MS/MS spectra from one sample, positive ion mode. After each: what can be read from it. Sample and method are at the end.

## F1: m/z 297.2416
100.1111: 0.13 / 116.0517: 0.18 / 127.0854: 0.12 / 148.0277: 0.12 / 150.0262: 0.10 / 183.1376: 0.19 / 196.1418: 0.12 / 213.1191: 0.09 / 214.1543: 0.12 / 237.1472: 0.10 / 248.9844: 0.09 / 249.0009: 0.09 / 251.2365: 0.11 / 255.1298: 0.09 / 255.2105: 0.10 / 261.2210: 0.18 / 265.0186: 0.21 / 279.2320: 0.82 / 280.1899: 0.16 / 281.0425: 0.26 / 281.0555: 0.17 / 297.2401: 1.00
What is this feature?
Neutral losses: H2O to 279.2320, 2 H2O to 261.2210, CH2O2 to 251.2365. tR 50 s.

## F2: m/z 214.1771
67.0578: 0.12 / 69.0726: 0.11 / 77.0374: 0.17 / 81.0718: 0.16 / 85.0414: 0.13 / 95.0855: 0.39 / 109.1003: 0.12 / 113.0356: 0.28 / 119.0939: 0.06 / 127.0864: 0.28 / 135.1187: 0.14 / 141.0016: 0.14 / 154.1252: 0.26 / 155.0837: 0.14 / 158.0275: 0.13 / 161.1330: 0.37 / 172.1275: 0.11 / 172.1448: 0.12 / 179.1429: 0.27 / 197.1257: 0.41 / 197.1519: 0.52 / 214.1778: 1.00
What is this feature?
Neutral losses: NH3 to 197.1519. tR 32 s.

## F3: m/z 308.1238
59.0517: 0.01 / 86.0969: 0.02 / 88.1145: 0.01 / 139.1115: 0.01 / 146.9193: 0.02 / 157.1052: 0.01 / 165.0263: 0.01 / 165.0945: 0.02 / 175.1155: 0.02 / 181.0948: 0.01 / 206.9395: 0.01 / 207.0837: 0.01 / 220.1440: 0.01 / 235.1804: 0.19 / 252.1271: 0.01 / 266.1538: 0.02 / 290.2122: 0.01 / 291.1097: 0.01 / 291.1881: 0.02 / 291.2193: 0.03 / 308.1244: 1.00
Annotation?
Best ion formula, uncertain: C17H19NNaO3+. This ion alone may not settle the call. tR 40 s.

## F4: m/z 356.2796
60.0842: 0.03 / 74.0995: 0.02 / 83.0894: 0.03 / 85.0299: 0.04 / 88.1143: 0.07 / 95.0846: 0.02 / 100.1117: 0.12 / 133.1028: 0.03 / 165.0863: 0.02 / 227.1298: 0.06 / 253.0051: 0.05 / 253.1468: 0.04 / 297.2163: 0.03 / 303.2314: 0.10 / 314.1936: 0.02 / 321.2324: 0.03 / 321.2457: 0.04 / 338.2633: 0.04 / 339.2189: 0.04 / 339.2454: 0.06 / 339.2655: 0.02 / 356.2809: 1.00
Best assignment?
Best ion formula, uncertain: C20H38NO4+. tR 42 s.

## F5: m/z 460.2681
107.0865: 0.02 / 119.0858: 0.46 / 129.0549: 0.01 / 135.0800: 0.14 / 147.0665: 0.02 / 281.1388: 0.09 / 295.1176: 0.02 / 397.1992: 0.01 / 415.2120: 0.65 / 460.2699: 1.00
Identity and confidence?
Best ion formula, uncertain: C26H38NO6+. tR 39 s.
Peak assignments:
- 119.0858: C9H11+
- 135.0800: C9H11O+
- 281.1388: C15H21O5+
- 415.2120: C24H31O6+
- 460.2699: precursor

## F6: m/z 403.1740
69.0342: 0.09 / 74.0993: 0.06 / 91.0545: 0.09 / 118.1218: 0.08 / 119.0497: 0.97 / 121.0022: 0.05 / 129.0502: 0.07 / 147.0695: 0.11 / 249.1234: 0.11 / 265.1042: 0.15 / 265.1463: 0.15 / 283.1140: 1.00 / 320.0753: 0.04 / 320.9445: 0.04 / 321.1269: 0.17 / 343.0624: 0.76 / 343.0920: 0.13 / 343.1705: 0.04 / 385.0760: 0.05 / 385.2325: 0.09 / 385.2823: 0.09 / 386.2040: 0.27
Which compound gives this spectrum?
Fragments with one fitting formula: 118.1218 C6H16NO+, 91.0545 C7H7+, 69.0342 C4H5O+. tR 32 s.

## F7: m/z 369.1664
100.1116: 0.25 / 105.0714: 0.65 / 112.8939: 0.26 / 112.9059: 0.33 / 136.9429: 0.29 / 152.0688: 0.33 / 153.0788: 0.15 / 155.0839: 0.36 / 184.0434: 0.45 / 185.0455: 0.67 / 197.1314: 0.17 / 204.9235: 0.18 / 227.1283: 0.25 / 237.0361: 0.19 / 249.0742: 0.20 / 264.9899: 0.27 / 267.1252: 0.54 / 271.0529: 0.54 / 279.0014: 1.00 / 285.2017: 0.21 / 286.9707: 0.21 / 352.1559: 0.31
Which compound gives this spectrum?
Fragments with one fitting formula: 100.1116 C6H14N+. tR 30 s.

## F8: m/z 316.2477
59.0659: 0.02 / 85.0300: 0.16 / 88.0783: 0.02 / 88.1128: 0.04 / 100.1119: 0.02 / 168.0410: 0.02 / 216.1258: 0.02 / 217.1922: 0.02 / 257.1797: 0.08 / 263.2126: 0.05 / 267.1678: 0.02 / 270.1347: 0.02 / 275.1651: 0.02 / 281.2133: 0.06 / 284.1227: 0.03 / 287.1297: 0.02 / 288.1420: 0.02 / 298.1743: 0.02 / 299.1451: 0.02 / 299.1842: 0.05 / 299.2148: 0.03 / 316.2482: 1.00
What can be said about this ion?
Composition C17H34NO4+; not identified further. tR 30 s.

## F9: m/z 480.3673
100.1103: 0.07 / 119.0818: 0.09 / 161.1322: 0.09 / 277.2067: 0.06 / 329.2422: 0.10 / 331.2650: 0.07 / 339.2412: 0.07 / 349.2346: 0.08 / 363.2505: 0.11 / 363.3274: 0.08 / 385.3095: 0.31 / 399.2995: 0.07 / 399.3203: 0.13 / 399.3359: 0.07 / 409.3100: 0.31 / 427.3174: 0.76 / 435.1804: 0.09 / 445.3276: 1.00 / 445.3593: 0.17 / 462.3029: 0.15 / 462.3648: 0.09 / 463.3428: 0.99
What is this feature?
Best ion formula, uncertain: C28H50NO5+. This ion alone may not settle the call. tR 51 s.

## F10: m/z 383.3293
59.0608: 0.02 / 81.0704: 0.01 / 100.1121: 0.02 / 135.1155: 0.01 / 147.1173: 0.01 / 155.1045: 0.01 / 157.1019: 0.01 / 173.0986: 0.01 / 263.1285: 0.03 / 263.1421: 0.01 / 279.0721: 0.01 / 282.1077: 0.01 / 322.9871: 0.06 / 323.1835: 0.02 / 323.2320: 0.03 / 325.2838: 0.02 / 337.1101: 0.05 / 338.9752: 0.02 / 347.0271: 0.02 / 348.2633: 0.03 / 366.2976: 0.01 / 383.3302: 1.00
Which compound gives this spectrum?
Best ion formula, uncertain: C27H43O+. The call may need more than this one scan. tR 51 s.

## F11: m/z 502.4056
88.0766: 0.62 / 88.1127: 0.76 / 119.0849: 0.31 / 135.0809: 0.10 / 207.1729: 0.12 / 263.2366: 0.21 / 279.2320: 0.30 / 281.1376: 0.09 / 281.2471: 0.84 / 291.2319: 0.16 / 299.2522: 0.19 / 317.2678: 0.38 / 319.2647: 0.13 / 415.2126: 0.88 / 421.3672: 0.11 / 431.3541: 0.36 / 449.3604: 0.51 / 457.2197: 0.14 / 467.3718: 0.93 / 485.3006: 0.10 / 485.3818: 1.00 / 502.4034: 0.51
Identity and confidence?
Neutral losses: NH3 to 485.3818, H2O + NH3 to 467.3718. Fragments with one fitting formula: 135.0809 C9H11O+, 88.1127 C5H14N+, 88.0766 C4H10NO+. tR 49 s.

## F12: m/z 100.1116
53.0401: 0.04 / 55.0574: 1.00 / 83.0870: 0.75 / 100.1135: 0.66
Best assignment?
Best ion formula, uncertain: C6H14N+. A better scan would help confirm this. tR 47 s.

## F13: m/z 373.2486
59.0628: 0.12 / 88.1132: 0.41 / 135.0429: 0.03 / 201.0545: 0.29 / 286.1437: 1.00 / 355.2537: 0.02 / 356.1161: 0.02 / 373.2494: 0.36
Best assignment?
Ranked ion formulas (unconfirmed): C22H33N2O3+ (score 0.75, explains 66%). Top candidate: [M+H]+ of C22H32N2O3. Under C22H33N2O3+: assigned ions: 286.1437 C17H20NO3+, 201.0545 C12H9O3+, 88.1132 C5H14N+. tR 38 s.

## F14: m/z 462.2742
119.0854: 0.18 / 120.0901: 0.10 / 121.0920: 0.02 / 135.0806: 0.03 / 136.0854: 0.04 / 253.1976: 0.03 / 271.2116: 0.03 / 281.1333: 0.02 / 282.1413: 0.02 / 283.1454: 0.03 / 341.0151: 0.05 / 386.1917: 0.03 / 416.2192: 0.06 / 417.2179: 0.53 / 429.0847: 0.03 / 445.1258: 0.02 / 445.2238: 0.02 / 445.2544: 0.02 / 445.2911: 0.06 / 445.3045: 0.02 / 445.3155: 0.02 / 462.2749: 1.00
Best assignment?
Best ion formula, uncertain: C28H36N3O3+. A better scan would help confirm this. tR 41 s.
Peak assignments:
- 119.0854: C9H11+
- 135.0806: C9H11O+
- 283.1454: C17H19N2O2+
- 417.2179: C26H29N2O3+
- 462.2749: precursor

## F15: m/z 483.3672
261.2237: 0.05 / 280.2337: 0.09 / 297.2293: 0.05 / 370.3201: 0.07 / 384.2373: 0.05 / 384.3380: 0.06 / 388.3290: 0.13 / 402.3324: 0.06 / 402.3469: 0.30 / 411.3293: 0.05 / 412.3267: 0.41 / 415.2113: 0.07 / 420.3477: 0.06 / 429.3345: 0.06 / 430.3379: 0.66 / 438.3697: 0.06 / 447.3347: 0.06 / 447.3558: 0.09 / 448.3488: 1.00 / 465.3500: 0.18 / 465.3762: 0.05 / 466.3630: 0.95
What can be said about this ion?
Best ion formula, uncertain: C28H51O6+. This ion alone may not settle the call. tR 49 s.

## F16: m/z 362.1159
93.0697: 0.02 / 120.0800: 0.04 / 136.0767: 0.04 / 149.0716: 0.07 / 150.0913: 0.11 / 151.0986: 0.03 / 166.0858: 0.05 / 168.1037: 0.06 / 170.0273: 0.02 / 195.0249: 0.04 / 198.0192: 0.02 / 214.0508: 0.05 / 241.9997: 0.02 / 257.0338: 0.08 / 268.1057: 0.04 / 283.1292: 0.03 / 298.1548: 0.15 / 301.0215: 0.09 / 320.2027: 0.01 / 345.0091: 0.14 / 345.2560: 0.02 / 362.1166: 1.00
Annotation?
Likely Omeprazole sulfone, COc1ccc2nc(S(=O)(=O)Cc3ncc(C)c(OC)c3C)[nH]c2c1 (C17H19N3O4S, [M+H]+). Likely class: Benzimidazoles. tR 30 s.
Peak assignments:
- 93.0697: C7H9+
- 120.0800: C8H10N+
- 136.0767: C8H10NO+ from *c1ncc(C)c(OC)c1C
- 149.0716: C8H9N2O+ from *c1nc2ccc(OC)cc2[nH]1
- 150.0913: C9H12NO+ from *Cc1ncc(C)c(OC)c1C
- 151.0986: C9H13NO+•
- 166.0858: C9H12NO2+
- 170.0273: C7H8NO2S+
- 214.0508: C12H8NO3+
- 298.1548: C17H20N3O2+
- 362.1166: precursor
Ranked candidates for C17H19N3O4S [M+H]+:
- Omeprazole sulfone, COc1ccc2nc(S(=O)(=O)Cc3ncc(C)c(OC)c3C)[nH]c2c1 (0.84)
- not listed (0.16)

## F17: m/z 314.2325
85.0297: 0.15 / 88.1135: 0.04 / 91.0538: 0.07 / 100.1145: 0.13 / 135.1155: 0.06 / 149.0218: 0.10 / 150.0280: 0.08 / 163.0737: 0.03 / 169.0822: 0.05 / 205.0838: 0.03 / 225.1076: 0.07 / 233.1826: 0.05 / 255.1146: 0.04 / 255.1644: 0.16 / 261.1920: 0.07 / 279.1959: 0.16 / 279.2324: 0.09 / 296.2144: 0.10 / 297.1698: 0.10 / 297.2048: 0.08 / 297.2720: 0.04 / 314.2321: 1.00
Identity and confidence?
Composition C17H32NO4+; not identified further. A better scan would help confirm this. tR 30 s.

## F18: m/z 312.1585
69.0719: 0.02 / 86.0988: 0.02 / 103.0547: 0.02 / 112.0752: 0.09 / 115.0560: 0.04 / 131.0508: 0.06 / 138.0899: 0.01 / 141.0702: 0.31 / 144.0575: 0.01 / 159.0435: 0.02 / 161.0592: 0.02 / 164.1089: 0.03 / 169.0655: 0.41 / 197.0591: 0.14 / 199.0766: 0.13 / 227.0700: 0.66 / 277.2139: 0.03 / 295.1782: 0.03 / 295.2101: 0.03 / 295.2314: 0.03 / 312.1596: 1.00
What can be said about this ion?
[M+H]+ of C19H21NO3; best candidate, uncertain: Piperettine, O=C(C=CC=CC=Cc1ccc2c(c1)OCO2)N1CCCCC1. Likely class: Benzodioxoles. tR 45 s.
Peak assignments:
- 112.0752: C6H10NO+
- 141.0702: C11H9+
- 169.0655: C12H9O+
- 197.0591: C13H9O2+
- 199.0766: C13H11O2+
- 227.0700: C14H11O3+
- 312.1596: precursor
Ranked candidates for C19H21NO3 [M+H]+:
- Piperettine, O=C(C=CC=CC=Cc1ccc2c(c1)OCO2)N1CCCCC1 (0.70)
- not listed (0.30)

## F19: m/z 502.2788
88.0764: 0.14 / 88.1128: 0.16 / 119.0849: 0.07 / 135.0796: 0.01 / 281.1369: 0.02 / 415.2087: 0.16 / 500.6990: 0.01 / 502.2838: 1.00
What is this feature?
Fragments with one fitting formula: 119.0849 C9H11+, 88.1128 C5H14N+, 88.0764 C4H10NO+. Ranked ion formulas (unconfirmed): C26H41NNaO7+ (score 0.09, explains 95%). tR 39 s.

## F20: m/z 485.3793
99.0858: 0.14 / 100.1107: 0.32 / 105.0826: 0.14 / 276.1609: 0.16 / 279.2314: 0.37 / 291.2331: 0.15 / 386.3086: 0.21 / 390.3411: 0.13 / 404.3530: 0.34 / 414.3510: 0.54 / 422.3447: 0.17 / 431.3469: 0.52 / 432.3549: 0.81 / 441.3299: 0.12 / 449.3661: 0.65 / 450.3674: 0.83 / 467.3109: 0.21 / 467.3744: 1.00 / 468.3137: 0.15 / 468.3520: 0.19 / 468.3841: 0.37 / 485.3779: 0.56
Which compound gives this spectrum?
Neutral losses: NH3 to 468.3520, 3 H2O to 431.3469. tR 46 s.

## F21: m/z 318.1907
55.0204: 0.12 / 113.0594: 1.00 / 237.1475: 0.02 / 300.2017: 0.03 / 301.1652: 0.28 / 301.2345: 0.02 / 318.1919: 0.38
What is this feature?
Neutral losses: NH3 to 301.1652. Ranked ion formulas (unconfirmed): C15H28NO6+ (score 0.88, explains 54%). Under C15H28NO6+: fragments: 301.1652 C15H25O6+, 113.0594 C6H9O2+. tR 37 s.

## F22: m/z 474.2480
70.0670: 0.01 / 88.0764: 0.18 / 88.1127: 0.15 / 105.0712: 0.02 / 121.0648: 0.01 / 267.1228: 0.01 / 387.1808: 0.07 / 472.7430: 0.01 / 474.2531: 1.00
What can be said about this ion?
Ion C27H32N5O3+, likely [M+H]+ of C27H31N5O3; structure open. tR 31 s.
Peak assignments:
- 88.0764: C4H10NO+
- 88.1127: C5H14N+
- 267.1228: C15H15N4O+
- 387.1808: C23H23N4O2+
- 474.2531: precursor

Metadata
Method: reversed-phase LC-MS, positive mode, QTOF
Run type: pooled QC
Data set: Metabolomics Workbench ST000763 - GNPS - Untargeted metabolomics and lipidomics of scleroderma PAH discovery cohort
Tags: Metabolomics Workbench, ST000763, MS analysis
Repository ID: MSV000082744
